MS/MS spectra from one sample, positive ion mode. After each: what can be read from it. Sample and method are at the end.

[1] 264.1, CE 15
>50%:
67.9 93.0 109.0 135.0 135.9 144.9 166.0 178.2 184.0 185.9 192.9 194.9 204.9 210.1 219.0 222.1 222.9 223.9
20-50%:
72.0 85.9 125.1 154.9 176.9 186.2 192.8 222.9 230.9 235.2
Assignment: Likely inorganic or metal-containing ion. This scan alone may not settle the call. (p = 0.52). Eluted at 890 s.

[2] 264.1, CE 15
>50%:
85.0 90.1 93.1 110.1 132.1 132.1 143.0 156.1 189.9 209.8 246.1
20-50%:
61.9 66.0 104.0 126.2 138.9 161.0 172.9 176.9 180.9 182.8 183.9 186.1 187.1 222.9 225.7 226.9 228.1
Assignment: Likely inorganic or metal-containing ion. This scan alone may not settle the call. (p = 0.57). Eluted at 888 s.

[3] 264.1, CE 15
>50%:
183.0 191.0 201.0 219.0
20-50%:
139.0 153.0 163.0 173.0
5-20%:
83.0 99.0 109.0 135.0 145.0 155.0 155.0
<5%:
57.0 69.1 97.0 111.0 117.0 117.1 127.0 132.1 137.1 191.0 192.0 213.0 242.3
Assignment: Likely calcium adduct ion: CaC9H24N2O2S+. (p = 0.59). Eluted at 873 s.

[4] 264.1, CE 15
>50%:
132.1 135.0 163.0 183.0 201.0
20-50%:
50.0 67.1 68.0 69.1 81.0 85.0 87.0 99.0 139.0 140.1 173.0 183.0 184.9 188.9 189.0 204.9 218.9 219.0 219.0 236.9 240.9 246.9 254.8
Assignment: Likely inorganic or metal-containing ion. This scan alone may not settle the call. (p = 0.63). Eluted at 877 s.

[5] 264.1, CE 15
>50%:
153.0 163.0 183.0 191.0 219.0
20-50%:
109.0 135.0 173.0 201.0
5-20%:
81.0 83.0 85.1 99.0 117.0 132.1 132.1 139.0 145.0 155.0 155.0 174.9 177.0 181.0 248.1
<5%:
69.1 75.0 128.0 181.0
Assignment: Likely calcium adduct ion: CaC9H24N2O2S+. (p = 0.59). Eluted at 867 s.

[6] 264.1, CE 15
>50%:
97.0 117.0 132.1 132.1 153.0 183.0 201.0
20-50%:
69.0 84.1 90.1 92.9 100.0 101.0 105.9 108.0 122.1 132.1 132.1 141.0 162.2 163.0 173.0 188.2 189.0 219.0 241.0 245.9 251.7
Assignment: Likely inorganic or metal-containing ion. This scan alone may not settle the call. (p = 0.55). Eluted at 865 s.

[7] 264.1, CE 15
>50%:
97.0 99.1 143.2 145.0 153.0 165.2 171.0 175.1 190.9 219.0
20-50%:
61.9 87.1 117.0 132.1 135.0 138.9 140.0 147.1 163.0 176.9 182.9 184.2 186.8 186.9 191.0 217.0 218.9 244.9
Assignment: Likely inorganic or metal-containing ion. This scan alone may not settle the call. (p = 0.59). Eluted at 881 s.

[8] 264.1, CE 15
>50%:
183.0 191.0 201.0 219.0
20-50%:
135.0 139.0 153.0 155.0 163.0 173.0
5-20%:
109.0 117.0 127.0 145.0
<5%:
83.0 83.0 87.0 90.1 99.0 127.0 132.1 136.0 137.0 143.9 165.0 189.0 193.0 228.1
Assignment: Likely calcium adduct ion: CaC9H24N2O2S+. (p = 0.59). Eluted at 871 s.

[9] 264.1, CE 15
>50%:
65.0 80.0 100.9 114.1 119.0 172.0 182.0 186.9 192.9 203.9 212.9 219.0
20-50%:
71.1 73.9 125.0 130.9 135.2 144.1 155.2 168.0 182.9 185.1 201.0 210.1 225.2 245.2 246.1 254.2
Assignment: Likely inorganic or metal-containing ion. This scan alone may not settle the call. (p = 0.50). Eluted at 886 s.

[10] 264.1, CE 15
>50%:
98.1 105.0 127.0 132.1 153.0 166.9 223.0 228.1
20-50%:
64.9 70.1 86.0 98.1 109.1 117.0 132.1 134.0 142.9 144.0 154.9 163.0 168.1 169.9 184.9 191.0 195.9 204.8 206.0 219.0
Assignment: Likely inorganic or metal-containing ion. This scan alone may not settle the call. (p = 0.57). Eluted at 884 s.

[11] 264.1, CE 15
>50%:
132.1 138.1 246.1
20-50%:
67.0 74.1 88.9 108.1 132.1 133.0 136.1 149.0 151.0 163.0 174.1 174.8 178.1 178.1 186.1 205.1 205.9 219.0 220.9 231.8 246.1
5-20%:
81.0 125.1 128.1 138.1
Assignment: Likely inorganic or metal-containing ion. This scan alone may not settle the call. (p = 0.54). Eluted at 863 s.

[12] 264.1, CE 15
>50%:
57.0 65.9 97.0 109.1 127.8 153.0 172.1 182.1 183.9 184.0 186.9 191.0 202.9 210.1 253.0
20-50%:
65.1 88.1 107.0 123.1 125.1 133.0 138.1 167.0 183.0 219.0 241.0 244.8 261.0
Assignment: Likely inorganic or metal-containing ion. This scan alone may not settle the call. (p = 0.62). Eluted at 879 s.

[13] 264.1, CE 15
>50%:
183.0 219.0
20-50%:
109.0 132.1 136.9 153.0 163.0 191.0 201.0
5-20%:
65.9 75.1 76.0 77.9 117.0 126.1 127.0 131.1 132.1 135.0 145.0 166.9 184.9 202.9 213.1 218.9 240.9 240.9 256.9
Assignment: Likely inorganic or metal-containing ion. This scan alone may not settle the call. (p = 0.63). Eluted at 875 s.

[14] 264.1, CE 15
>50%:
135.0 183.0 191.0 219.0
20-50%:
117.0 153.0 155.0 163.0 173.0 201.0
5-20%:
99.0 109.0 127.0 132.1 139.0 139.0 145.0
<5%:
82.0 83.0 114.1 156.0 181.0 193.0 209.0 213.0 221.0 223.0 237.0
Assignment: Likely calcium adduct ion: CaC9H24N2O2S+. (p = 0.59). Eluted at 869 s.

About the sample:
Acquired on: Waters SYNAPT G2-S
